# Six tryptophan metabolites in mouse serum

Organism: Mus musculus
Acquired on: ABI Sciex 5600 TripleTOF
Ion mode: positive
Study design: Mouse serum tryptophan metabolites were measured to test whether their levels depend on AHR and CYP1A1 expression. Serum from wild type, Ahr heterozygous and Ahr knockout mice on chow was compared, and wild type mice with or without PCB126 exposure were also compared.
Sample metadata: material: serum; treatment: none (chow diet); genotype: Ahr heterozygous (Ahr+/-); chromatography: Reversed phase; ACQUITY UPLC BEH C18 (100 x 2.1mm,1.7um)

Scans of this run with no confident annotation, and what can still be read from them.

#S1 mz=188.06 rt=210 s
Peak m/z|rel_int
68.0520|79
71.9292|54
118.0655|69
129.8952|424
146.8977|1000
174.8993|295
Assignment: Likely inorganic or metal-containing ion. Estimated probability 0.80.

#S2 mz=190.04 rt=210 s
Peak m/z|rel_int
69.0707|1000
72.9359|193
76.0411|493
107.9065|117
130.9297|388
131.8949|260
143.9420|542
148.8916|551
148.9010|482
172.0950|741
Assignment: Likely inorganic or metal-containing ion. A better scan would help confirm this. Estimated probability 0.78.

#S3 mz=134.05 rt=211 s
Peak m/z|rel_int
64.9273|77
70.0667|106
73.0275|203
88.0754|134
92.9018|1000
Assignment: Likely inorganic or metal-containing ion. A better scan would help confirm this. Estimated probability 0.78.

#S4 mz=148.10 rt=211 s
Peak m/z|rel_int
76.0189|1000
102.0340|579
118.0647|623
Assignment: Likely inorganic or metal-containing ion. A better scan would help confirm this. Estimated probability 0.78.

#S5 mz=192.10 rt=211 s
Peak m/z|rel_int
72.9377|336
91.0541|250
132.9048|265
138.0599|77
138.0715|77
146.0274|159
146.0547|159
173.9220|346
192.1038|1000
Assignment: Likely inorganic or metal-containing ion. A better scan would help confirm this. Estimated probability 0.78.

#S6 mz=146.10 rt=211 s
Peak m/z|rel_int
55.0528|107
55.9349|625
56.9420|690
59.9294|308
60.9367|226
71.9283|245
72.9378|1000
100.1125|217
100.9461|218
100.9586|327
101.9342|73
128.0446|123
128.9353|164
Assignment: Likely inorganic or metal-containing ion. Estimated probability 0.80.

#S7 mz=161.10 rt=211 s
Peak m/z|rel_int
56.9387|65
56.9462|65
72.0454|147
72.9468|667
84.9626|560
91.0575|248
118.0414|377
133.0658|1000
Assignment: Likely inorganic or metal-containing ion. A better scan would help confirm this. Estimated probability 0.78.

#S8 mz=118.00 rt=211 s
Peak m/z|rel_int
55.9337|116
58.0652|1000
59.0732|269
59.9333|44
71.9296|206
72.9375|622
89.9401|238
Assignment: Likely inorganic or metal-containing ion. Estimated probability 0.80.
